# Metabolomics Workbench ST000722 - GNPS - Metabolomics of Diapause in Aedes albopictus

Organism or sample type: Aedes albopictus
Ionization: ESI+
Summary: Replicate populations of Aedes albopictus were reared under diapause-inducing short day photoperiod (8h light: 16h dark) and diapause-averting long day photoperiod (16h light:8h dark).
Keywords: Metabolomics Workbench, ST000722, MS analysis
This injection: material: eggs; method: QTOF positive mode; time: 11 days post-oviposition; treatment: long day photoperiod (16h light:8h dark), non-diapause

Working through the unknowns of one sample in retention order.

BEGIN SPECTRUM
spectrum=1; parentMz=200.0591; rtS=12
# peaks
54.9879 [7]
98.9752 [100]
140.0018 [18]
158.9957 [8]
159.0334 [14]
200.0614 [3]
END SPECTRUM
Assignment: Probably not a sample metabolite as such: calcium adduct ion, CaC7H14NO3+. (p = 0.58)

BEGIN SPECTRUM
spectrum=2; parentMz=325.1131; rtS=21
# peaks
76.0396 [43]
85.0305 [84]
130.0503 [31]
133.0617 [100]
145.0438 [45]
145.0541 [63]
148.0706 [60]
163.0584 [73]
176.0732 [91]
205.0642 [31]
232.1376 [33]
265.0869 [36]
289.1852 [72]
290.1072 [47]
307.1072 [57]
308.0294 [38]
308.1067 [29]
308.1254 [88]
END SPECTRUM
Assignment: Possibly a dimer of the ion at 163.0584. Losses from the precursor: C6H10O5 to 163.0584. Low-mass fragments fit 130.0503 C5H8NO3+, 76.0396 C2H6NO2+. Formula: undetermined. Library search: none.

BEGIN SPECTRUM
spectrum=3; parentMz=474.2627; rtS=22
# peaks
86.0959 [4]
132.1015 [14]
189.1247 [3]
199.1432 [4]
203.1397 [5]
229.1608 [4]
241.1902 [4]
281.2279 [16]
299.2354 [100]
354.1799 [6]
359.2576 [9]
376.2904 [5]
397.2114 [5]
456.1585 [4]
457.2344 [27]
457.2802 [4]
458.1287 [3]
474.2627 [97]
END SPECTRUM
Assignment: Tentative composition C23H41NO7P+. (p = 0.67).
Peaks: 132.1015 C6H14NO2+; 281.2279 C21H29+; 299.2354 C21H31O+; 397.2114 C21H34O5P+ (loss of C2H7NO2); 457.2344 C23H38O7P+ (loss of NH3); 474.2627 precursor

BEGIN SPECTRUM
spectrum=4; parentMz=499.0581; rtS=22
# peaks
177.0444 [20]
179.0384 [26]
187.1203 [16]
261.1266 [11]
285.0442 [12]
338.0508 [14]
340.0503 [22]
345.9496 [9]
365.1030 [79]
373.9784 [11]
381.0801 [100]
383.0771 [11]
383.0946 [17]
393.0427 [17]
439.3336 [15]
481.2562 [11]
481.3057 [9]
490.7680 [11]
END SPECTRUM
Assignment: Likely inorganic or metal-containing ion. This scan alone may not settle the call. (p = 0.72)

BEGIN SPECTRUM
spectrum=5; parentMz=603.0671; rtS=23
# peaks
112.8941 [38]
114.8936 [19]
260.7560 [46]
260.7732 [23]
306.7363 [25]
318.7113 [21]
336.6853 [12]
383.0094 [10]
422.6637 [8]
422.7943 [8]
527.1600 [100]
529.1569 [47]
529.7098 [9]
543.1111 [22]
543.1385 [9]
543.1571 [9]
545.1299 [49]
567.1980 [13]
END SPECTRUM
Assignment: Likely inorganic or metal-containing ion. This scan alone may not settle the call. (p = 0.78)

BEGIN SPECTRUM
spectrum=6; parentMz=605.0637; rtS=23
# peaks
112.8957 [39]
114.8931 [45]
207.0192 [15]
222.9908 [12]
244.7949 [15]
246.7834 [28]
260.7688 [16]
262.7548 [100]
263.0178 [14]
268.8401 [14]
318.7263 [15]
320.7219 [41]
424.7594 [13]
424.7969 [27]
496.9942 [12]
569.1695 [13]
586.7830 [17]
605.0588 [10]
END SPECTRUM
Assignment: Likely inorganic or metal-containing ion. This scan alone may not settle the call. (p = 0.78)

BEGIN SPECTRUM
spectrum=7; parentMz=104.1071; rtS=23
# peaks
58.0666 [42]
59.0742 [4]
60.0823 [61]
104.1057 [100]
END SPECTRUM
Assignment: Tentative composition C5H14NO+. This scan alone may not settle the call. Some main peaks are unassigned, so the spectrum may be mixed.

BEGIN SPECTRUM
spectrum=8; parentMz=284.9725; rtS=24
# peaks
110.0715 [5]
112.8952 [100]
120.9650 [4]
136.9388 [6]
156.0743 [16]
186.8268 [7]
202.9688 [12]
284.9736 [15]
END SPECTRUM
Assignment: Likely inorganic or metal-containing ion. (p = 0.80)

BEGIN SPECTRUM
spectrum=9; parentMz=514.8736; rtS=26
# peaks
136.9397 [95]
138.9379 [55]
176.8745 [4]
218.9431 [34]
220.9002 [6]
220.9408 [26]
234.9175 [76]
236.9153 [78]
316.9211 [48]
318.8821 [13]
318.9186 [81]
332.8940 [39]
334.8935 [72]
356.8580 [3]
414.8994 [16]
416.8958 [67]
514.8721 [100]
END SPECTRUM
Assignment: Likely inorganic or metal-containing ion. (p = 0.80)

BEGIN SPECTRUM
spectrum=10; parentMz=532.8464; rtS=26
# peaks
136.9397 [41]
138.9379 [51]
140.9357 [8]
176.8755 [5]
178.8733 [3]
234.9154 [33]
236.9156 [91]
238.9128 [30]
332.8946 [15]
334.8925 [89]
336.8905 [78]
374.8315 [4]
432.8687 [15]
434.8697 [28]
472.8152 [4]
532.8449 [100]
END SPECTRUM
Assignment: Likely inorganic or metal-containing ion. (p = 0.80)

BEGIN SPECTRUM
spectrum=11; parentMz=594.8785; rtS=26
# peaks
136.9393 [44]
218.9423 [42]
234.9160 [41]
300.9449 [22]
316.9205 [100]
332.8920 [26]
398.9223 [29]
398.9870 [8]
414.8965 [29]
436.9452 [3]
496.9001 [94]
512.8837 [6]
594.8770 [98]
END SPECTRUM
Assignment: Likely inorganic or metal-containing ion. (p = 0.80)

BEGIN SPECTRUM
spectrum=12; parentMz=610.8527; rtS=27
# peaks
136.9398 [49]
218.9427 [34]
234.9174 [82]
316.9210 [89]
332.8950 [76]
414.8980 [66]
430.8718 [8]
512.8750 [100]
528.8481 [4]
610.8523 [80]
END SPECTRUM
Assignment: Likely inorganic or metal-containing ion. (p = 0.80)

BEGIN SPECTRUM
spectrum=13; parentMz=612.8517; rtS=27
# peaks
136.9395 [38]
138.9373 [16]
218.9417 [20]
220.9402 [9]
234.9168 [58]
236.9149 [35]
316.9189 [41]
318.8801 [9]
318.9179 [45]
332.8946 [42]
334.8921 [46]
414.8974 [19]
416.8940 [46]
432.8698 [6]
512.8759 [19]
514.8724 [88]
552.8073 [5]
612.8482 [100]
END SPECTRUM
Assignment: Likely inorganic or metal-containing ion. (p = 0.80)

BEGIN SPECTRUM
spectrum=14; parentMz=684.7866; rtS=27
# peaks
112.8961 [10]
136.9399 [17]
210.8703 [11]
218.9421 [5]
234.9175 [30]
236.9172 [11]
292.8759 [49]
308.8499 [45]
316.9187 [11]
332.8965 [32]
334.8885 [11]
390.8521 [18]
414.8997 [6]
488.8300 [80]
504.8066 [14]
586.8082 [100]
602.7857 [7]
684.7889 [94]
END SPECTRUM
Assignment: Likely inorganic or metal-containing ion. (p = 0.80)

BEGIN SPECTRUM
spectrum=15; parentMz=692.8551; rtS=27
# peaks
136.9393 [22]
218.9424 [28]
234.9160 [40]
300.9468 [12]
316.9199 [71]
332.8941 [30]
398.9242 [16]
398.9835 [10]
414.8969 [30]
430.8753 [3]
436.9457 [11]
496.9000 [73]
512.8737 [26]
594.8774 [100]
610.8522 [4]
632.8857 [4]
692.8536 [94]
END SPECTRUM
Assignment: Likely inorganic or metal-containing ion. (p = 0.80)

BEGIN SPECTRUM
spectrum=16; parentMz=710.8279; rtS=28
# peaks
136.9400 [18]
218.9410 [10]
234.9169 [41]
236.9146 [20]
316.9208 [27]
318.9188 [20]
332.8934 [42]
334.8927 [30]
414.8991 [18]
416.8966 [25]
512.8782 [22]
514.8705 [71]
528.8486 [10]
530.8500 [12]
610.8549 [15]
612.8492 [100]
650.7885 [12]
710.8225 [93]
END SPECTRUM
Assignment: Probably not a sample metabolite as such: salt cluster ion, C9H13O20PNa7K2+. (p = 0.53)

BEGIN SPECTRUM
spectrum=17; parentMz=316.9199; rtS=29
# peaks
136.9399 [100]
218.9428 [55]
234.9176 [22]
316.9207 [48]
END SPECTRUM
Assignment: Probably not a sample metabolite as such: salt cluster ion, C4H9O8PNaK2+. (p = 0.97)

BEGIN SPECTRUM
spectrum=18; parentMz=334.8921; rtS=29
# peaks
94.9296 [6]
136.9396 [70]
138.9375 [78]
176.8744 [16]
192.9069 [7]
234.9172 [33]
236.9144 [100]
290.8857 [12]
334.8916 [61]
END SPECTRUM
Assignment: Likely inorganic or metal-containing ion. (p = 0.80)

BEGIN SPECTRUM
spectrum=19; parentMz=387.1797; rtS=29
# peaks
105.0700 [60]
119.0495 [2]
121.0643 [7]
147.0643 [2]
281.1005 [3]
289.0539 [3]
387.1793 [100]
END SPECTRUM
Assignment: Ion C22H27O6+, likely [M+H]+ of C22H26O6; structure open. (p = 0.89).
Ranked candidates for C22H26O6 [M+H]+: Cc1ccc(C2OC3COC(c4ccc(C)cc4)OC3C(C(O)CO)O2)cc1 (51%); Cc1ccc(C2OCC(C3OC(c4ccc(C)cc4)OC3C(O)CO)O2)cc1 (5%); Cc1ccc(C2OCC(C(O)C(O)C3COC(c4ccc(C)cc4)O3)O2)cc1 (4%); not listed (40%)
Peaks: 105.0700 C8H9+; 121.0643 C8H9O+; 281.1005 C14H17O6+; 387.1793 precursor

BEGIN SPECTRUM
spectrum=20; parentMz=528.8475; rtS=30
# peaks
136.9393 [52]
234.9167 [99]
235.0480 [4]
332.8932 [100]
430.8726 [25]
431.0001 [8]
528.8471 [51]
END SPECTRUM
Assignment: Likely inorganic or metal-containing ion. (p = 0.80)

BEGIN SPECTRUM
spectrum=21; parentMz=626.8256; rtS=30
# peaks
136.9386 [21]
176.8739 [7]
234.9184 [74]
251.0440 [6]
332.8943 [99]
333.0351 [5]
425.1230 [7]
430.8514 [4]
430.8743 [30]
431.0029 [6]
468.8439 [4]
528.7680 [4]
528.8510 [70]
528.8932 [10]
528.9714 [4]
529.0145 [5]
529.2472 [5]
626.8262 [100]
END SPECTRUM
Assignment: Likely inorganic or metal-containing ion. (p = 0.80)

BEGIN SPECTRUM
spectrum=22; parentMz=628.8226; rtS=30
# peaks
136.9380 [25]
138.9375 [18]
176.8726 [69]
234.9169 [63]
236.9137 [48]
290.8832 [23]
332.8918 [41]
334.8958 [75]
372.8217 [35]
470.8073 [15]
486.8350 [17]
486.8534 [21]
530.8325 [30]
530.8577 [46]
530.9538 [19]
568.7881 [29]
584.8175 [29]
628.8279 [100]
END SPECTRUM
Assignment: Likely inorganic or metal-containing ion. This scan alone may not settle the call. (p = 0.65)

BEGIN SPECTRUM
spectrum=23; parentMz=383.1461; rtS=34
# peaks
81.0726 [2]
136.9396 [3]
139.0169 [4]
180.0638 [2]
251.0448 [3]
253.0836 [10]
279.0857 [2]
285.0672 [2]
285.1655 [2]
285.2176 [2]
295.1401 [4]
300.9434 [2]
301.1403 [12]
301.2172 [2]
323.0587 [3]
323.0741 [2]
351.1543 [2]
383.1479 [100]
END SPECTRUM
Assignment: Tentative composition C20H24NaO6+. (p = 0.70).
Ranked candidates for C20H24O6 [M+Na]+: Triptolide, CC(C)C12OC1C1OC13C1(C)CCC4=C(COC4=O)C1CC1OC13C2O (28%); not listed (72%)
Peaks: 253.0836 C14H14NaO3+; 301.1403 C16H22NaO4+ (loss of C4H2O2); 383.1479 precursor

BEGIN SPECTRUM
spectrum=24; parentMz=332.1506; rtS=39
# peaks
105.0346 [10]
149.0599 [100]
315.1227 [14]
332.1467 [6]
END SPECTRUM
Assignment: Likely Diethylene glycol dibenzoate, O=C(OCCOCCOC(=O)c1ccccc1)c1ccccc1 (C18H18O5, [M+NH4]+). Class: Benzene and substituted derivatives. (p = 0.87).
Ranked candidates for C18H18O5 [M+NH4]+: Diethylene glycol dibenzoate, O=C(OCCOCCOC(=O)c1ccccc1)c1ccccc1 (87%); not listed (13%)
Peaks: 105.0346 C7H5O+ benzoyl; 149.0599 C9H9O2+ (piece *CCOC(=O)c1ccccc1); 315.1227 C18H19O5+ (loss of NH3); 332.1467 precursor

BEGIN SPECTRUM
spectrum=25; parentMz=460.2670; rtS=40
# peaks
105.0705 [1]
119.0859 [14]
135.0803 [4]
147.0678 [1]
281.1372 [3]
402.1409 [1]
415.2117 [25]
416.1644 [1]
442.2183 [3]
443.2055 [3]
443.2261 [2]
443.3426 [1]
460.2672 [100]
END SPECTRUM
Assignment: Tentative composition C26H38NO6+. (p = 0.59).
Peaks: 119.0859 C9H11+; 135.0803 C9H11O+; 281.1372 C15H21O5+; 415.2117 C24H31O6+ (loss of C2H7N); 460.2672 precursor
